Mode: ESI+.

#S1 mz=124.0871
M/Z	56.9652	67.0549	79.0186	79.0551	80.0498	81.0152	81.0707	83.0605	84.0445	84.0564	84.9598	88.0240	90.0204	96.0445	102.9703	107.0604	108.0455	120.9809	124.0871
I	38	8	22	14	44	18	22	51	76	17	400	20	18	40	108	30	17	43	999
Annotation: Tentative composition C6H10N3+. This spectrum alone may not be enough to confirm it. Retention time: 251 s.

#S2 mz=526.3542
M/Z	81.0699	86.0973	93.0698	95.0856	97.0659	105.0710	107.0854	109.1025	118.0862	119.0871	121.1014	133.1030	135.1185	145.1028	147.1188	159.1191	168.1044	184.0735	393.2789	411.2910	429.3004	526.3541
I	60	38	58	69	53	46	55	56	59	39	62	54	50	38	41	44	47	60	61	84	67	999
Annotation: Low-mass fragments fit 121.1014 C9H13+, 118.0862 C5H12NO2+, 107.0854 C8H11+, 105.0710 C8H9+, 97.0659 C6H9O+, 95.0856 C7H11+, 93.0698 C7H9+, 86.0973 C5H12N+, 81.0699 C6H9+. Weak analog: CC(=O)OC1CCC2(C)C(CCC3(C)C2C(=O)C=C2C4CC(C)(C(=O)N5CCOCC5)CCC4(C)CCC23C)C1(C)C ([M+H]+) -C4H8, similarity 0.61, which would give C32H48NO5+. Retention time: 252 s.

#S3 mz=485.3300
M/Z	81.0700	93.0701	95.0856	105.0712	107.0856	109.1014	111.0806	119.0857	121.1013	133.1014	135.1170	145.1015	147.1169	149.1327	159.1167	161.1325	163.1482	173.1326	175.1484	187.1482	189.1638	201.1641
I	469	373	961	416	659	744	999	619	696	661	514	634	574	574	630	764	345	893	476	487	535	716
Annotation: Ion C30H45O5+, likely [M+H]+ of C30H44O5; structure open. Likely class: Prenol lipids. Confidence 0.81. Retention time: 252 s.
Assigned peaks: 81.0700 = C6H9+; 93.0701 = C7H9+; 95.0856 = C7H11+; 105.0712 = C8H9+; 107.0856 = C8H11+; 109.1014 = C8H13+; 111.0806 = C7H11O+; 119.0857 = C9H11+; 121.1013 = C9H13+; 133.1014 = C10H13+; 135.1170 = C10H15+; 145.1015 = C11H13+; 147.1169 = C11H15+; 149.1327 = C11H17+; 159.1167 = C12H15+; 161.1325 = C12H17+; 163.1482 = C12H19+; 173.1326 = C13H17+; 175.1484 = C13H19+; 187.1482 = C14H19+; 189.1638 = C14H21+; 201.1641 = C15H21+

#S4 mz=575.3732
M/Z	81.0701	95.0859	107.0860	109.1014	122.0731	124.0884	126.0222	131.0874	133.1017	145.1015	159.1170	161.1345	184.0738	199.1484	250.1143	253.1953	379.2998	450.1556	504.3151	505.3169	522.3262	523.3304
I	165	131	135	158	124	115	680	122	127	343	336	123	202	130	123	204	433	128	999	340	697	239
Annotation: [M+NH4]+ of C29H51NO7S; a weak lead is CC(CCCC(C)C1CCC2C3C(O)CC4CC(O)CCC4(C)C3CC(O)C12C)C(=O)NCCS(=O)(=O)O or something close to it. Likely class: Steroids and steroid derivatives. Confidence 0.51. Retention time: 252 s.
Assigned peaks: 81.0701 = C6H9+; 95.0859 = C7H11+; 107.0860 = C8H11+; 109.1014 = C8H13+; 122.0731 = C8H10O+•; 126.0222 = C2H8NO3S+; 133.1017 = C10H13+; 145.1015 = C11H13+; 159.1170 = C12H15+; 184.0738 = C9H12O4+•; 199.1484 = C15H19+; 253.1953 = C19H25+; 504.3151 = C29H46NO4S+ (loss of H9NO3); 522.3262 = C29H48NO5S+ (loss of 2 H2O + NH3)

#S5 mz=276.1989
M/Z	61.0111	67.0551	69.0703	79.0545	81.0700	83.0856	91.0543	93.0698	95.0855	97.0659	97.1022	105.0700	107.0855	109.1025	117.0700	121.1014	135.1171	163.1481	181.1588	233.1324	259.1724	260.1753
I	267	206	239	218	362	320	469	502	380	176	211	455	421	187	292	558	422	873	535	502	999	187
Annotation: Tentative composition C14H30NO2S+. A better scan would help confirm this. Confidence 0.71. Retention time: 253 s.
Assigned peaks: 61.0111 = C2H5S+; 67.0551 = C5H7+; 69.0703 = C5H9+; 79.0545 = C6H7+; 81.0700 = C6H9+; 83.0856 = C6H11+; 91.0543 = C7H7+; 93.0698 = C7H9+; 95.0855 = C7H11+; 97.0659 = C6H9O+; 97.1022 = C7H13+; 105.0700 = C8H9+; 107.0855 = C8H11+; 117.0700 = C9H9+; 121.1014 = C9H13+; 135.1171 = C10H15+; 163.1481 = C12H19+; 181.1588 = C12H21O+ (loss of C2H9NOS); 259.1724 = C14H27O2S+ (loss of NH3)

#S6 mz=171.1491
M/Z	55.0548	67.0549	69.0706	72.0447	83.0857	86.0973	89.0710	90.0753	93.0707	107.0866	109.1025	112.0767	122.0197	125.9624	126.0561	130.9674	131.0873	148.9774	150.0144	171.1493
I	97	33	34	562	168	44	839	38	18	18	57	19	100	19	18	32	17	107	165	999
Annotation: Tentatively 3-Cyclohexyl-1,1-dimethylurea, CN(C)C(=O)NC1CCCCC1 (C9H18N2O, [M+H]+). Confidence 0.62. Retention time: 253 s.
Assigned peaks: 55.0548 = C4H7+; 69.0706 = C5H9+; 72.0447 = C3H6NO+ (loss of C6H13N); 83.0857 = C6H11+ (loss of C3H8N2O); 86.0973 = C5H12N+ (loss of C4H7NO); 89.0710 = C3H9N2O+ (loss of C6H10); 171.1493 = C9H19N2O+ precursor
Candidates for C9H18N2O [M+H]+, with the chance of each: 3-Cyclohexyl-1,1-dimethylurea, CN(C)C(=O)NC1CCCCC1: 0.62; something else: 0.38

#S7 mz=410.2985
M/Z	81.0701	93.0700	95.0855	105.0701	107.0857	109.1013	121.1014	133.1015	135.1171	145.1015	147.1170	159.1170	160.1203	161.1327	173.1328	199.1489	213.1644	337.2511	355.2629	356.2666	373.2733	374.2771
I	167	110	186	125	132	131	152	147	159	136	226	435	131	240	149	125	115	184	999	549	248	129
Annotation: Likely Muricholic acid, CC(CCC(=O)O)C1CCC2C3C(O)C(O)C4CC(O)CCC4(C)C3CCC12C or a close isomer (C24H40O5, [M+H]+). Likely class: Steroids and steroid derivatives. What was isolated is the M+1 isotope of that ion. Confidence 0.86. Retention time: 255 s.

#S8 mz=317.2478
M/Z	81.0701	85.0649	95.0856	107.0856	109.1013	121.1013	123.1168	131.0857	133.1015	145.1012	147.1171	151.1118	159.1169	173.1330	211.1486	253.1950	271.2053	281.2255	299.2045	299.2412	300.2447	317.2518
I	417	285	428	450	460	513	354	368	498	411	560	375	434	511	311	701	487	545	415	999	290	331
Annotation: Ion C21H33O2+, likely [M+H]+ of C21H32O2; structure open. Confidence 0.72. Retention time: 256 s.
Assigned peaks: 81.0701 = C6H9+; 85.0649 = C5H9O+; 95.0856 = C7H11+; 107.0856 = C8H11+; 109.1013 = C8H13+; 121.1013 = C9H13+; 123.1168 = C9H15+; 131.0857 = C10H11+; 133.1015 = C10H13+; 145.1012 = C11H13+; 147.1171 = C11H15+; 151.1118 = C10H15O+; 159.1169 = C12H15+; 173.1330 = C13H17+; 253.1950 = C19H25+ (loss of C2H8O2); 271.2053 = C19H27O+ (loss of C2H6O); 281.2255 = C21H29+ (loss of 2 H2O)
Candidates for C21H32O2 [M+H]+, with the chance of each: 5beta-pregnan-3,20-dione, CC(=O)C1CCC2C3CCC4CC(=O)CCC4(C)C3CCC12C: 0.40; CC12CCC(O)CC1=CCC1C2CCC2(C)C1CCC21CCO1: 0.13; something else: 0.47

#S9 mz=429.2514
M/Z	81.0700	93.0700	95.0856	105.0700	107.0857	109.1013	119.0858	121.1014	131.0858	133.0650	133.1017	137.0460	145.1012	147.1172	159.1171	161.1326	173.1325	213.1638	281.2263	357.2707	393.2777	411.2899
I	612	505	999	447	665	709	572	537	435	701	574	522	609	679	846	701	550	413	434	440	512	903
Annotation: Low-mass fragments fit 173.1325 C13H17+, 161.1326 C12H17+, 159.1171 C12H15+, 147.1172 C11H15+, 145.1012 C11H13+, 133.1017 C10H13+, 131.0858 C10H11+, 121.1014 C9H13+, 119.0858 C9H11+, 109.1013 C8H13+, 107.0857 C8H11+, 105.0700 C8H9+, 95.0856 C7H11+, 93.0700 C7H9+, 81.0700 C6H9+. Retention time: 257 s.

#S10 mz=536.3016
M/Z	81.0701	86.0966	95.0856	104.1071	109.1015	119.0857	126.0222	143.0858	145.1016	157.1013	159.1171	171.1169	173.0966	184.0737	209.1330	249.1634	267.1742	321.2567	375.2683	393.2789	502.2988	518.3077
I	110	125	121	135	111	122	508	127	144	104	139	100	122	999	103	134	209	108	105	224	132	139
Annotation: Low-mass fragments fit 171.1169 C13H15+, 159.1171 C12H15+, 157.1013 C12H13+, 145.1016 C11H13+, 143.0858 C11H11+, 119.0857 C9H11+, 109.1015 C8H13+, 104.1071 C5H14NO+, 95.0856 C7H11+, 86.0966 C5H12N+, 81.0701 C6H9+. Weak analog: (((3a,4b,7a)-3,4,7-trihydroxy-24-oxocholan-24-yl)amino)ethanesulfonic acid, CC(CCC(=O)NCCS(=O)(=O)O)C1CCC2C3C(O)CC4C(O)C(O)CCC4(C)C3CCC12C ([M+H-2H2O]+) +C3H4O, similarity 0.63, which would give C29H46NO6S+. Retention time: 257 s.

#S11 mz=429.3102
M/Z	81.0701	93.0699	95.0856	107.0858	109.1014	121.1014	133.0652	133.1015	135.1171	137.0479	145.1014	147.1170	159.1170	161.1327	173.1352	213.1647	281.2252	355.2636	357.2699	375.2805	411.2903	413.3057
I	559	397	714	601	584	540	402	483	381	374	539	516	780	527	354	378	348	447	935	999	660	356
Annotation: Neutral losses: 3 H2O to 375.2805. Low-mass fragments fit 161.1327 C12H17+, 159.1170 C12H15+, 147.1170 C11H15+, 145.1014 C11H13+, 135.1171 C10H15+, 133.1015 C10H13+, 121.1014 C9H13+, 109.1014 C8H13+, 107.0858 C8H11+, 95.0856 C7H11+, 93.0699 C7H9+, 81.0701 C6H9+. Retention time: 257 s.

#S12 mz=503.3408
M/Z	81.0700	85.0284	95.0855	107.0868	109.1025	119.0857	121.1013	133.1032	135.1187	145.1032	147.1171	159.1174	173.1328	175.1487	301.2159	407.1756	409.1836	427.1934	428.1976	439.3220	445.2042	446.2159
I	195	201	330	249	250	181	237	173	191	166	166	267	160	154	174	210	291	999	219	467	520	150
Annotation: Tentative composition C30H47O6+. A better scan would help confirm this. Much of the strong signal is not assigned to this ion. Retention time: 259 s.

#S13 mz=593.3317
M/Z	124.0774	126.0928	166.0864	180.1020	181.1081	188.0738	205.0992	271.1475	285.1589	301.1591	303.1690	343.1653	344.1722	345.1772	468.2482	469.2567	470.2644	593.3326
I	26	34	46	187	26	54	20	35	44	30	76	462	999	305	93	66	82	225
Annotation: Ion C33H45N4O6+, likely [M+H]+ of C33H44N4O6; structure open. Likely class: Tetrapyrroles and derivatives. Confidence 0.72. Retention time: 259 s.
Assigned peaks: 166.0864 = C9H12NO2+; 180.1020 = C10H14NO2+; 285.1589 = C17H21N2O2+; 303.1690 = C17H23N2O3+; 343.1653 = C19H23N2O4+; 344.1722 = C19H24N2O4+•; 468.2482 = C26H34N3O5+; 469.2567 = C28H37O6+; 470.2644 = C26H36N3O5+; 593.3326 = C33H45N4O6+ precursor
Candidates for C33H44N4O6 [M+H]+, with the chance of each: CCC1=C(C)C(Cc2[nH]c(C=C3N=C(CC4NC(=O)C(C)C4CC)C(C)=C3CCC(=O)O)c(CCC(=O)O)c2C)NC1=O (in silico): 0.16; something else: 0.84

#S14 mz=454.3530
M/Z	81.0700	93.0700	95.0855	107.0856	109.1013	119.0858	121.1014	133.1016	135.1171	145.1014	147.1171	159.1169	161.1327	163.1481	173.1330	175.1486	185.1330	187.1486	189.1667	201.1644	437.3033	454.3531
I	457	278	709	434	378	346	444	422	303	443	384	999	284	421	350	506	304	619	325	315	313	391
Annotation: Tentative composition C26H48NO5+. Confidence 0.88. Retention time: 260 s.
Assigned peaks: 81.0700 = C6H9+; 93.0700 = C7H9+; 95.0855 = C7H11+; 107.0856 = C8H11+; 109.1013 = C8H13+; 119.0858 = C9H11+; 121.1014 = C9H13+; 133.1016 = C10H13+; 135.1171 = C10H15+; 145.1014 = C11H13+; 147.1171 = C11H15+; 159.1169 = C12H15+; 161.1327 = C12H17+; 163.1481 = C12H19+; 173.1330 = C13H17+; 175.1486 = C13H19+; 185.1330 = C14H17+; 187.1486 = C14H19+; 201.1644 = C15H21+; 454.3531 = C26H48NO5+ precursor
Candidates for C26H44O5 [M+NH4]+, with the chance of each: CCC1C(O)C2C3CCC(C(C)CCC(=O)O)C3(C)CC(O)C2C2(C)CCC(O)CC12: 0.09; CCOC(=O)CCC(C)C1CCC2C3C(O)C(O)C4CC(O)CCC4(C)C3CCC12C: 0.07; something else: 0.84

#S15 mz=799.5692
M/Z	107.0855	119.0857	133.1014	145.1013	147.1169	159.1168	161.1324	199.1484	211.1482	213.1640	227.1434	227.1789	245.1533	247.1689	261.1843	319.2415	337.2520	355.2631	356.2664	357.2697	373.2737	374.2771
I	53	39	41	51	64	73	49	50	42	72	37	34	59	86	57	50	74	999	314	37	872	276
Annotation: Tentative composition C48H79O9+. This ion alone may not settle the call. Confidence 0.81. Retention time: 261 s.
Assigned peaks: 107.0855 = C8H11+; 133.1014 = C10H13+; 145.1013 = C11H13+; 147.1169 = C11H15+; 159.1168 = C12H15+; 161.1324 = C12H17+; 199.1484 = C15H19+; 211.1482 = C16H19+; 213.1640 = C16H21+; 245.1533 = C16H21O2+; 247.1689 = C16H23O2+; 261.1843 = C17H25O2+; 319.2415 = C24H31+; 337.2520 = C24H33O+; 355.2631 = C24H35O2+; 373.2737 = C24H37O3+

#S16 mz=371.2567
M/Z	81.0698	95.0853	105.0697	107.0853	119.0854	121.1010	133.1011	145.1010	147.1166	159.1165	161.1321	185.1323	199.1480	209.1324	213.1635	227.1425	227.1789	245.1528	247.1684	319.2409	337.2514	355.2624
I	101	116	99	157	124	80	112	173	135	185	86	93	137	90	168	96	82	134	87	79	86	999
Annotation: Composition C24H35O3+; not identified further. Likely class: Steroids and steroid derivatives. Confidence 1.00. Retention time: 262 s.
Assigned peaks: 81.0698 = C6H9+; 95.0853 = C7H11+; 105.0697 = C8H9+; 107.0853 = C8H11+; 119.0854 = C9H11+; 121.1010 = C9H13+; 133.1011 = C10H13+; 145.1010 = C11H13+; 147.1166 = C11H15+; 159.1165 = C12H15+; 161.1321 = C12H17+; 185.1323 = C14H17+; 199.1480 = C15H19+; 209.1324 = C16H17+; 213.1635 = C16H21+; 227.1425 = C16H19O+; 227.1789 = C17H23+; 245.1528 = C16H21O2+; 247.1684 = C16H23O2+

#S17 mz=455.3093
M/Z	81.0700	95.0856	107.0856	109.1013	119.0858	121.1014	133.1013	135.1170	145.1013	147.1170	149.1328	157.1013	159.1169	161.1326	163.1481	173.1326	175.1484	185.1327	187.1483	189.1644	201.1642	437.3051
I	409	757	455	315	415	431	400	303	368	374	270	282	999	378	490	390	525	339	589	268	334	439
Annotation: Low-mass fragments fit 173.1326 C13H17+, 163.1481 C12H19+, 161.1326 C12H17+, 159.1169 C12H15+, 157.1013 C12H13+, 149.1328 C11H17+, 147.1170 C11H15+, 145.1013 C11H13+, 135.1170 C10H15+, 133.1013 C10H13+, 121.1014 C9H13+, 119.0858 C9H11+, 109.1013 C8H13+, 107.0856 C8H11+, 95.0856 C7H11+, 81.0700 C6H9+. Retention time: 263 s.

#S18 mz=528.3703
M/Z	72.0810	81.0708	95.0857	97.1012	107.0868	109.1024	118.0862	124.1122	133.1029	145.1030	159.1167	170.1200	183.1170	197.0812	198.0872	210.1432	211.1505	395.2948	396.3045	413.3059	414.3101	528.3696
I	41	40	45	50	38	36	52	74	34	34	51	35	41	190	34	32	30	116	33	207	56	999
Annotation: Low-mass fragments fit 159.1167 C12H15+, 124.1122 C8H14N+, 118.0862 C5H12NO2+, 109.1024 C8H13+, 107.0868 C8H11+, 97.1012 C7H13+, 95.0857 C7H11+, 81.0708 C6H9+, 72.0810 C4H10N+. Retention time: 264 s.

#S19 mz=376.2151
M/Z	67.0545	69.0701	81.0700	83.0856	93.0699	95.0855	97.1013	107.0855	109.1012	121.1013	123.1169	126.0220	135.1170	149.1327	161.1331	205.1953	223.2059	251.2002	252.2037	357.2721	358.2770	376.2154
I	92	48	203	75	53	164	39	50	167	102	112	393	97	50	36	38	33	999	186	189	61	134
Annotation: Tentatively the lipid FA 16:2;O amide of taurine (C18H33NO5S, [M+H]+). Confidence 0.63. Retention time: 265 s.
Assigned peaks: 67.0545 = C5H7+; 69.0701 = C5H9+; 81.0700 = C6H9+; 83.0856 = C6H11+; 93.0699 = C7H9+; 95.0855 = C7H11+; 107.0855 = C8H11+; 109.1012 = C8H13+; 121.1013 = C9H13+; 123.1169 = C9H15+; 126.0220 = C2H8NO3S+; 135.1170 = C10H15+; 149.1327 = C11H17+; 251.2002 = C16H27O2+; 376.2154 = C18H34NO5S+ precursor

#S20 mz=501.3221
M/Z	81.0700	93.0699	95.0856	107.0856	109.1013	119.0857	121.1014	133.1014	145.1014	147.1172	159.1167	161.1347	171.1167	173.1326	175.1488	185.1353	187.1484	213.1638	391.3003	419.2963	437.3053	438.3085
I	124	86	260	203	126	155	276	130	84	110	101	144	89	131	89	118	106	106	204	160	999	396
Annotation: Composition C30H45O6+; not identified further. A better scan would help confirm this. Confidence 0.97. Retention time: 266 s.
Assigned peaks: 81.0700 = C6H9+; 93.0699 = C7H9+; 95.0856 = C7H11+; 107.0856 = C8H11+; 109.1013 = C8H13+; 119.0857 = C9H11+; 121.1014 = C9H13+; 133.1014 = C10H13+; 145.1014 = C11H13+; 147.1172 = C11H15+; 159.1167 = C12H15+; 171.1167 = C13H15+; 173.1326 = C13H17+; 175.1488 = C13H19+; 187.1484 = C14H19+; 213.1638 = C16H21+; 391.3003 = C28H39O+; 419.2963 = C29H39O2+ (loss of CH6O4); 437.3053 = C29H41O3+ (loss of CH2O2 + H2O)

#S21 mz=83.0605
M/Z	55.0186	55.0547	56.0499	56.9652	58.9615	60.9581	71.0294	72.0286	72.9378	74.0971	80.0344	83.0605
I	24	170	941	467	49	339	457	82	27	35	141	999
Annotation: Composition C4H7N2+; not identified further. A better scan would help confirm this. Retention time: 266 s.

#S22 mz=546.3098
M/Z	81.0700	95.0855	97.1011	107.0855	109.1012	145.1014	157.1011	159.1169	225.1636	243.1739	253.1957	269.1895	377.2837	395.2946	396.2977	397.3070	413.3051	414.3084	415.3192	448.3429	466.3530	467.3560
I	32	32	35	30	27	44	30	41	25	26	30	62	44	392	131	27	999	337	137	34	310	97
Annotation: Tentative composition C27H48NO8S+. A better scan would help confirm this. Retention time: 266 s.

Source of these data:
Organism or sample type: Mus musculus
Instrument: Q-Exactive
Preparation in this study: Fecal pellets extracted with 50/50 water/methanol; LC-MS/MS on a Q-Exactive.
Treatment: intermittent hypoxia (IHH)
Time: collection 10
Medium: high-fat diet
Genotype: LDLR knockout
Extract: 50/50 water/methanol
Dose: 6 weeks
Setting: In chamber
Material: feces
Latitude and longitude as deposited: 32.84 N, 117.26 W
Cage: 5
Data set: Mouse Fecal Metabolites
